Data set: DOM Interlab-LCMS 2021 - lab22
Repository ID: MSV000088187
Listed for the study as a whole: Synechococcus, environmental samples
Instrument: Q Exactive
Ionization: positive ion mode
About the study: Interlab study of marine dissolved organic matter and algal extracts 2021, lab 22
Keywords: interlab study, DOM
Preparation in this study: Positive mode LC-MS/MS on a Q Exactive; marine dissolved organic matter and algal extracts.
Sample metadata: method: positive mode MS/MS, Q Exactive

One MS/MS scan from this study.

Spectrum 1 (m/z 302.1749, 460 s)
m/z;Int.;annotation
56.050;0.07;C3H6N+
74.060;0.17;C3H8NO+
107.049;0.09;C7H7O+
135.080;1.00;C9H11O+
208.061;0.30;
226.071;0.08;
267.138;0.10;C18H19O2+ (H2O + NH3 lost)
270.097;0.11;
302.175;0.64;C18H24NO3+ precursor
ID: Tentatively 4-[2-[4-(3-amino-2-hydroxypropoxy)phenyl]propan-2-yl]phenol, CC(C)(c1ccc(O)cc1)c1ccc(OCC(O)CN)cc1 (C18H23NO3, [M+H]+). Class: Benzene and substituted derivatives.
Candidates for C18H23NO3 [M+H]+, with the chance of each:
4-[2-[4-(3-amino-2-hydroxypropoxy)phenyl]propan-2-yl]phenol, CC(C)(c1ccc(O)cc1)c1ccc(OCC(O)CN)cc1, p=0.60
none of these, p=0.40
